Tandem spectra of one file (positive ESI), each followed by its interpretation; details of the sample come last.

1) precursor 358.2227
m/z: 81.0701 height: 1148 ion: C6H9+; m/z: 91.0544 height: 667 ion: C7H7+; m/z: 93.0701 height: 927 ion: C7H9+; m/z: 95.0856 height: 989 ion: C7H11+; m/z: 97.0650 height: 1537 ion: C6H9O+; m/z: 99.0442 height: 2715 ion: C5H7O2+; m/z: 102.0915 height: 4182; m/z: 105.0699 height: 556 ion: C8H9+; m/z: 107.0857 height: 1128 ion: C8H11+; m/z: 109.0649 height: 750 ion: C7H9O+; m/z: 109.1012 height: 853 ion: C8H13+; m/z: 119.0855 height: 840 ion: C9H11+; m/z: 121.1013 height: 1100 ion: C9H13+; m/z: 123.0804 height: 685 ion: C8H11O+; m/z: 131.0859 height: 612 ion: C10H11+; m/z: 133.1014 height: 734; m/z: 135.0803 height: 595 ion: C9H11O+; m/z: 145.1020 height: 555 ion: C11H13+; m/z: 147.1165 height: 548 ion: C11H15+; m/z: 149.0962 height: 622 ion: C10H13O+; m/z: 153.0911 height: 635 ion: C9H13O2+; m/z: 159.1176 height: 565 ion: C12H15+; m/z: 161.0961 height: 625 ion: C11H13O+; m/z: 173.1327 height: 631 ion: C13H17+; m/z: 183.1019 height: 2566 ion: C10H15O3+; m/z: 207.1017 height: 1154; m/z: 215.1280 height: 10000 ion: C11H19O4+; m/z: 225.1116 height: 2339 ion: C12H17O4+; m/z: 235.0968 height: 656; m/z: 253.1071 height: 5581; m/z: 278.1905 height: 3413; m/z: 283.2632 height: 2532; m/z: 285.1335 height: 999 ion: C14H21O6+ loss of C4H11N; m/z: 291.1957 height: 735; m/z: 304.1696 height: 812; m/z: 309.2059 height: 1013
Best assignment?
Ion formula probably C18H32NO6+. Observed at 10.0 min.

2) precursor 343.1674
m/z: 79.0545 height: 4043 ion: C6H7+; m/z: 81.0702 height: 4106 ion: C6H9+; m/z: 83.0858 height: 2957 ion: C6H11+; m/z: 91.0544 height: 2932 ion: C7H7+; m/z: 93.0701 height: 5962 ion: C7H9+; m/z: 95.0857 height: 3862 ion: C7H11+; m/z: 105.0701 height: 3511 ion: C8H9+; m/z: 107.0493 height: 4211 ion: C7H7O+; m/z: 107.0856 height: 10000 ion: C8H11+; m/z: 109.0650 height: 2861 ion: C7H9O+; m/z: 109.1013 height: 4668 ion: C8H13+; m/z: 119.0857 height: 3699 ion: C9H11+; m/z: 121.0650 height: 2430 ion: C8H9O+; m/z: 121.1014 height: 4966 ion: C9H13+; m/z: 131.0858 height: 2942 ion: C10H11+; m/z: 133.1014 height: 4546; m/z: 135.0806 height: 6104 ion: C9H11O+; m/z: 145.1013 height: 3479 ion: C11H13+; m/z: 147.0805 height: 2520 ion: C10H11O+; m/z: 149.0963 height: 3384 ion: C10H13O+; m/z: 159.1172 height: 4570 ion: C12H15+; m/z: 165.0912 height: 3784 ion: C10H13O2+; m/z: 173.1325 height: 2400 ion: C13H17+; m/z: 179.0711 height: 2805 ion: C10H11O3+; m/z: 187.1120 height: 4883 ion: C13H15O+; m/z: 205.1223 height: 6216 ion: C13H17O2+; m/z: 233.1167 height: 3293; m/z: 240.2326 height: 2729; m/z: 243.1746 height: 4211 ion: C17H23O+ loss of CH5ClO3; m/z: 261.1852 height: 3672 ion: C17H25O2+ loss of CH3ClO2; m/z: 269.1299 height: 5566 ion: C15H22ClO2+ loss of C3H6O2; m/z: 271.1696 height: 5376 ion: C18H23O2+ loss of H5ClO2; m/z: 283.1695 height: 3005; m/z: 289.1800 height: 3936 ion: C18H25O3+ loss of H3ClO; m/z: 311.1649 height: 3936; m/z: 325.1515 height: 3694
What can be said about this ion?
Ion formula probably C18H28ClO4+. Another ion of the same compound would help confirm this. Observed at 10.0 min.

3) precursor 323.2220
m/z: 79.0544 height: 229; m/z: 81.0701 height: 344; m/z: 83.0857 height: 225; m/z: 91.0542 height: 249; m/z: 93.0699 height: 813 ion: C7H9+; m/z: 95.0856 height: 633 ion: C7H11+; m/z: 105.0699 height: 262; m/z: 107.0856 height: 651 ion: C8H11+; m/z: 109.0648 height: 382; m/z: 109.1012 height: 1080 ion: C8H13+; m/z: 119.0856 height: 630 ion: C9H11+; m/z: 121.1012 height: 1466 ion: C9H13+; m/z: 123.0804 height: 224; m/z: 133.1012 height: 299; m/z: 135.0805 height: 253; m/z: 135.1168 height: 282; m/z: 137.0961 height: 1050 ion: C9H13O+; m/z: 149.0962 height: 3438 ion: C10H13O+; m/z: 151.1118 height: 435 ion: C10H15O+; m/z: 153.1275 height: 663 ion: C10H17O+; m/z: 155.1067 height: 696 ion: C9H15O2+; m/z: 163.1118 height: 1167 ion: C11H15O+; m/z: 165.0911 height: 674 ion: C10H13O2+; m/z: 173.1175 height: 689 ion: C9H17O3+; m/z: 180.1145 height: 306; m/z: 181.1224 height: 1135 ion: C11H17O2+; m/z: 189.0911 height: 335; m/z: 263.1644 height: 1105 ion: C16H23O3+ loss of C3H8O; m/z: 273.1849 height: 285; m/z: 291.1604 height: 1188; m/z: 291.1952 height: 10000 ion: C18H27O3+ loss of CH4O; m/z: 323.2213 height: 846 ion: C19H31O4+ precursor
Best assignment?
A weak lead: FA 18:4;O2 methyl ester, C19H30O4, [M+H]+. Observed at 10.0 min.

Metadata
Source given for the study: Ocean Environmental Samples
Acquired on: Q Exactive
Study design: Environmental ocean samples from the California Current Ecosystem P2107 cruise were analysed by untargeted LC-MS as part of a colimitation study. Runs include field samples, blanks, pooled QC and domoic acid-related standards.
Method: Q Exactive
Dataset: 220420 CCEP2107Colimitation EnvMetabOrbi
Tags: Ocean
